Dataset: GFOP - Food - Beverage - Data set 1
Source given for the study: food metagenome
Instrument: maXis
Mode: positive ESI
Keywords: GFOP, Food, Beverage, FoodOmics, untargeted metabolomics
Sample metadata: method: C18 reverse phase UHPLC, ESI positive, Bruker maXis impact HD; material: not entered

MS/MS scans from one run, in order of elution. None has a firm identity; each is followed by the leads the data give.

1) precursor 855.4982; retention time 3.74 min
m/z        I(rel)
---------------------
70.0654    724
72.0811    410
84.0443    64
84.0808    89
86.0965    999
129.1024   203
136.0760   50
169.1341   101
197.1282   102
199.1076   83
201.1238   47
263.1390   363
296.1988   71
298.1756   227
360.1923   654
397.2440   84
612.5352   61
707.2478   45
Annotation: Likely formula C43H66N8O10 ([M+H]+, ion C43H67N8O10+). Class: Polypeptides. This scan alone may not settle the call.
Peak assignments: 298.1756 = C14H24N3O4+; 263.1390 = C14H19N2O3+; 201.1238 = C9H17N2O3+; 199.1076 = C9H15N2O3+; 197.1282 = C10H17N2O2+; 169.1341 = C9H17N2O+; 136.0760 = C8H10NO+; 129.1024 = C6H13N2O+; 86.0965 = C5H12N+; 84.0808 = C5H10N+; 84.0443 = C4H6NO+; 72.0811 = C4H10N+; 70.0654 = C4H8N+
Candidates for C43H66N8O10 [M+H]+, with the chance of each: CC(C)C(NC(=O)C(NC(=O)C1CCCN1C(=O)C(N)C(C)O)C(C)C)C(=O)NC(C(=O)N1CCCC1C(=O)N1CCCC1C(=O)NC(Cc1ccccc1)C(=O)O)C(C)C 0.41; not listed 0.59

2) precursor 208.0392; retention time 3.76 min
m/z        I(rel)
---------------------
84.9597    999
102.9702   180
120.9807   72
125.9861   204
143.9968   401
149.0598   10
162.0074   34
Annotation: Probably not a sample metabolite as such: calcium adduct ion, CaC7H10N3O2+.

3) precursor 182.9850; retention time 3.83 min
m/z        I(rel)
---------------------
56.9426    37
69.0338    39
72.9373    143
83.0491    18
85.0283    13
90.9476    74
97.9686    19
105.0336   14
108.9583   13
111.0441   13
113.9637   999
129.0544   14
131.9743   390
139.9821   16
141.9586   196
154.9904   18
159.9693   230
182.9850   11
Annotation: Reads as inorganic or metal-containing ion.

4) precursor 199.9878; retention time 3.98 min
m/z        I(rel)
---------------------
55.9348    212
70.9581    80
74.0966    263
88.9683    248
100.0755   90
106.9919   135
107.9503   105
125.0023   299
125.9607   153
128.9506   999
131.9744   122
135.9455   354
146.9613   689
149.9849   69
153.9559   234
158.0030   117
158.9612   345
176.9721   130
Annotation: Reads as inorganic or metal-containing ion.

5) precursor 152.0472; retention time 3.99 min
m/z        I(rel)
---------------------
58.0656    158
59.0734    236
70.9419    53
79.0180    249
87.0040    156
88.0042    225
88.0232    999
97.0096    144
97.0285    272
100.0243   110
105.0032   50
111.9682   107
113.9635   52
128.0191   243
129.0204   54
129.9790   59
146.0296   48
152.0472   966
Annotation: Fragments with one fitting formula: 97.0285 C5H5O2+, 79.0180 C5H3O+, 58.0656 C3H8N+.

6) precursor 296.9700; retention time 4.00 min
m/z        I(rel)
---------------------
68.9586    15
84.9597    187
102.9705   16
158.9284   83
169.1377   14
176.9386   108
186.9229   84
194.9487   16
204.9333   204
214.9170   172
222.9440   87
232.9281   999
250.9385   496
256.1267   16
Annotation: Reads as inorganic or metal-containing ion.

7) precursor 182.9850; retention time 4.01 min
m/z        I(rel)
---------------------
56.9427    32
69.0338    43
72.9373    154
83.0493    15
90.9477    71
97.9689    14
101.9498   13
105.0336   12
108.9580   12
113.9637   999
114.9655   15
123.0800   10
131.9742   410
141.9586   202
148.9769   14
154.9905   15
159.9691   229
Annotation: Reads as inorganic or metal-containing ion.

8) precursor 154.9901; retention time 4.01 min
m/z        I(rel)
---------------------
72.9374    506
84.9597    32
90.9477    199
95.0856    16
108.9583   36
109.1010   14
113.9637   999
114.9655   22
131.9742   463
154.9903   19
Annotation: Reads as inorganic or metal-containing ion.

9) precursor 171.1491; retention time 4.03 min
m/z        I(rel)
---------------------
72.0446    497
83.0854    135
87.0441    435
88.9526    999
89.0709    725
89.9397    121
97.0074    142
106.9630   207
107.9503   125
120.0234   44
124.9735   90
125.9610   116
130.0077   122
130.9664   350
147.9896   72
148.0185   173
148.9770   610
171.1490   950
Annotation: Likely formula C9H18N2O ([M+H]+, ion C9H19N2O+). Some main peaks are unassigned, so the spectrum may be mixed.

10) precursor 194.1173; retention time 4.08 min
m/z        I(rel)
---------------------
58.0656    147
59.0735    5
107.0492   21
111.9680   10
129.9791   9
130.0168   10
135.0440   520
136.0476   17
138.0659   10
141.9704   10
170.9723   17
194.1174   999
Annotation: Tentatively (4-carboxyphenyl)methyl-trimethylazanium, C[N+](C)(C)Cc1ccc(C(=O)O)cc1 (C11H16NO2, [M]+).
Peak assignments: 194.1174 = C11H16NO2+ (precursor); 135.0440 = C8H7O2+ (C3H9N lost); 58.0656 = C3H8N+ (C8H8O2 lost)
Candidates for C11H16NO2 [M]+, with the chance of each: (4-carboxyphenyl)methyl-trimethylazanium, C[N+](C)(C)Cc1ccc(C(=O)O)cc1 0.58; (3-carboxyphenyl)methyl-trimethylazanium, C[N+](C)(C)Cc1cccc(C(=O)O)c1 0.06; not listed 0.36

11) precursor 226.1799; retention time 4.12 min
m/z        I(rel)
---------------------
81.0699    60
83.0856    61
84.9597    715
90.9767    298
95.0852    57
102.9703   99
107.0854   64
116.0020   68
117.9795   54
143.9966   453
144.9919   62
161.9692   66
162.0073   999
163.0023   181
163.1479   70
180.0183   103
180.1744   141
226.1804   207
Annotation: Best ion formula, uncertain: C13H24NO2+. This scan alone may not settle the call. Some main peaks are unassigned, so the spectrum may be mixed.

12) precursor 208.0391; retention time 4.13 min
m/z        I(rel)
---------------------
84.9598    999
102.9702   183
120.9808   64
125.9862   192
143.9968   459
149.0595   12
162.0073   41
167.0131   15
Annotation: Probably not a sample metabolite as such: calcium adduct ion, CaC7H10N3O2+.

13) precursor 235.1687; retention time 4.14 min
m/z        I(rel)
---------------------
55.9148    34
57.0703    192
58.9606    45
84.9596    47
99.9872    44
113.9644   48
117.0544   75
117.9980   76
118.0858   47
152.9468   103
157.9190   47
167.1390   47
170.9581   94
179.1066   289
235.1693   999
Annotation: Best ion formula, uncertain: C15H23O2+. This spectrum alone may not be enough to confirm it.

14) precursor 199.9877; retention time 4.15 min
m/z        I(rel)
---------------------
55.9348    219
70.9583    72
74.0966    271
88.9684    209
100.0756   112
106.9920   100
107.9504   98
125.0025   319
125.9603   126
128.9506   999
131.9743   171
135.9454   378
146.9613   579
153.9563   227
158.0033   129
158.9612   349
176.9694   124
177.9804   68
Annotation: Reads as inorganic or metal-containing ion.

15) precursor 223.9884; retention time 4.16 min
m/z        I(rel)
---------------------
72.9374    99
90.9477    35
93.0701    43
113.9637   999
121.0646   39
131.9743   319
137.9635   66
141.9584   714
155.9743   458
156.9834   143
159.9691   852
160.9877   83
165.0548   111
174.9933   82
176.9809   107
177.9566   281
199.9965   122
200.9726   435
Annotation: Reads as inorganic or metal-containing ion.

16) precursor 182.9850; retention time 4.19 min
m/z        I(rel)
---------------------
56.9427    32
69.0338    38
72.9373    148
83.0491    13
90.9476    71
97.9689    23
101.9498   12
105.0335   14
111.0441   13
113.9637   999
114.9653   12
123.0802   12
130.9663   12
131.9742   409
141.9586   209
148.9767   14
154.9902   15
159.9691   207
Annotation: Reads as inorganic or metal-containing ion.

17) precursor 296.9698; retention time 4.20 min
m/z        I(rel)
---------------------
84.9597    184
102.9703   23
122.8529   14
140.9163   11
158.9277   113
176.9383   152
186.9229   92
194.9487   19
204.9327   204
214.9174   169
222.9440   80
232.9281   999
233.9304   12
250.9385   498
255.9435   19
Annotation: Reads as inorganic or metal-containing ion.

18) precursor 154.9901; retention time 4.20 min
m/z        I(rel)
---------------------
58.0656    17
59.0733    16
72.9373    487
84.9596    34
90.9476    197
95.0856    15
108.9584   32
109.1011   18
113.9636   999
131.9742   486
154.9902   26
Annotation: Reads as inorganic or metal-containing ion.

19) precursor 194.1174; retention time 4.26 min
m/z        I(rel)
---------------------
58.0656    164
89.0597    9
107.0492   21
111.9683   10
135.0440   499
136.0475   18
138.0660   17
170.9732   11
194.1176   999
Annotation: Tentatively (4-carboxyphenyl)methyl-trimethylazanium, C[N+](C)(C)Cc1ccc(C(=O)O)cc1 (C11H16NO2, [M]+).
Peak assignments: 194.1176 = C11H16NO2+ (precursor); 135.0440 = C8H7O2+ (C3H9N lost); 107.0492 = C7H7O+ (C4H9NO lost); 58.0656 = C3H8N+ (C8H8O2 lost)
Candidates for C11H16NO2 [M]+, with the chance of each: (4-carboxyphenyl)methyl-trimethylazanium, C[N+](C)(C)Cc1ccc(C(=O)O)cc1 0.58; (3-carboxyphenyl)methyl-trimethylazanium, C[N+](C)(C)Cc1cccc(C(=O)O)c1 0.06; not listed 0.36

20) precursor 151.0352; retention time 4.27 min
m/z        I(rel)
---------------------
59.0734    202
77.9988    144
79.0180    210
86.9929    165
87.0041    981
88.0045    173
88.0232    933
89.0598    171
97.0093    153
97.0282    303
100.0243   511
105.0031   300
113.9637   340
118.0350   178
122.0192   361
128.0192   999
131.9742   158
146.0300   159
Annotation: Probably not a sample metabolite as such: magnesium adduct ion, MgC5H7N2O2+.

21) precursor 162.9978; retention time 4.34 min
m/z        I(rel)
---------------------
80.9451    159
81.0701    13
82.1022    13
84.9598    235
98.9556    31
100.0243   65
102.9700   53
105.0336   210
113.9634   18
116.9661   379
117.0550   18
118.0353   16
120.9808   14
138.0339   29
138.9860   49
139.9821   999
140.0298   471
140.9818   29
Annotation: Reads as inorganic or metal-containing ion.

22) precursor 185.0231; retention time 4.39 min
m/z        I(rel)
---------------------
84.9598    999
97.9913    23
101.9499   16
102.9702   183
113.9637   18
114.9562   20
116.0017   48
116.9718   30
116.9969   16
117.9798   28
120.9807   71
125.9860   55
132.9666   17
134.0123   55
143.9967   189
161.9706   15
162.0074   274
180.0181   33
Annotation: Probably not a sample metabolite as such: calcium adduct ion, CaC5H9N2O3+.

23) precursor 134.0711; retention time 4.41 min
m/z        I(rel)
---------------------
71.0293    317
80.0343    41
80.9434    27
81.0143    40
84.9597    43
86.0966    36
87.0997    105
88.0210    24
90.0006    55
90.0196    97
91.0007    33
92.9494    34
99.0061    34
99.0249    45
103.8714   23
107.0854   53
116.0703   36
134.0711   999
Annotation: No annotation.

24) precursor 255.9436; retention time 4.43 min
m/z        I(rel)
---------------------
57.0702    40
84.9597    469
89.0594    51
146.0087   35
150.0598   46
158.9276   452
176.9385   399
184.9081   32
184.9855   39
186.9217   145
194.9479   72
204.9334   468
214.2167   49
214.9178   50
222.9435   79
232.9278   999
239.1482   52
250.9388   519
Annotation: Reads as inorganic or metal-containing ion.

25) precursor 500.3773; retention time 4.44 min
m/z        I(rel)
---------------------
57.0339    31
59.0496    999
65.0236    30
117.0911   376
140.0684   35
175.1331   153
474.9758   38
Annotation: Likely PPG (8), CC(O)COC(C)COC(C)COC(C)COC(C)COC(C)COC(C)COC(C)CO (C24H50O9, [M+NH4]+).
Peak assignments: 175.1331 = C9H19O3+; 117.0911 = C6H13O2+; 59.0496 = C3H7O+
Candidates for C24H50O9 [M+NH4]+, with the chance of each: PPG (8), CC(O)COC(C)COC(C)COC(C)COC(C)COC(C)COC(C)COC(C)CO 0.72; CC(O)COC(C)COC(C)COC(C)COCC(C)OCC(C)OCC(C)OCC(C)O 0.06; not listed 0.22
